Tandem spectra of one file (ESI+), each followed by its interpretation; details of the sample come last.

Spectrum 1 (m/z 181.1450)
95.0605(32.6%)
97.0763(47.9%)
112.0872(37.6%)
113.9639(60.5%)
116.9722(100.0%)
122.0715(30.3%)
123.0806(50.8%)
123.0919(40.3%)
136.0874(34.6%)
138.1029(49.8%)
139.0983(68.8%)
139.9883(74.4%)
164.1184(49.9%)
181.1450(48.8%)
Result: The ion is C9H17N4+. This ion alone may not settle the call. (p = 0.95). It comes off at 484 s.
Annotated peaks: 95.0605 C5H7N2+ (C4H10N2 lost); 97.0763 C5H9N2+ (C4H8N2 lost); 112.0872 C5H10N3+ (C4H7N lost); 122.0715 C6H8N3+ (C3H9N lost); 123.0919 C7H11N2+ (C2H6N2 lost); 136.0874 C7H10N3+ (C2H7N lost); 138.1029 C7H12N3+ (C2H5N lost); 139.0983 C6H11N4+ (C3H6 lost); 164.1184 C9H14N3+ (NH3 lost); 181.1450 C9H17N4+ precursor

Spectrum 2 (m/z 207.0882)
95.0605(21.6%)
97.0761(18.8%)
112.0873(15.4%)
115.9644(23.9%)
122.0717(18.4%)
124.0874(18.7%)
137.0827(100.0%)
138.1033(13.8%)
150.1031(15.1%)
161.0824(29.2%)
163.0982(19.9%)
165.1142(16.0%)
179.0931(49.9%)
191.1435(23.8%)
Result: Best ion formula, uncertain: C9H11N4O2+. A better scan would help confirm this. (p = 0.79). It comes off at 485 s.
Annotated peaks: 95.0605 C5H7N2+ (C4H4N2O2 lost); 97.0761 C5H9N2+ (C4H2N2O2 lost); 122.0717 C6H8N3+ (C3H3NO2 lost); 124.0874 C6H10N3+ (C3HNO2 lost); 137.0827 C6H9N4+ (C3H2O2 lost); 161.0824 C8H9N4+ (CH2O2 lost); 163.0982 C8H11N4+ (CO2 lost); 179.0931 C8H11N4O+ (CO lost)

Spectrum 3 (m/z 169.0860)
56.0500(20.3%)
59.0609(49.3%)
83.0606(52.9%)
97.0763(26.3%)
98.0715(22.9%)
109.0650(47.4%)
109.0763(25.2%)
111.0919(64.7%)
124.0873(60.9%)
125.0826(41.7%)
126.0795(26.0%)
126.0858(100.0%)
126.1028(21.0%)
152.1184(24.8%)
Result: Neutral losses: HNCO to 126.0795, C2H4O2 to 109.0650. By mass alone: 111.0919 C6H11N2+, 109.0763 C6H9N2+, 109.0650 C7H9O+, 98.0715 C4H8N3+, 97.0763 C5H9N2+, 59.0609 C2H7N2+. It comes off at 487 s.

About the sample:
Mass spectrometer: Q Exactive
Run details: run type: blank
Study: Mono-Colonized GF Reporter Mice
Tags: Germ-free, Mouse
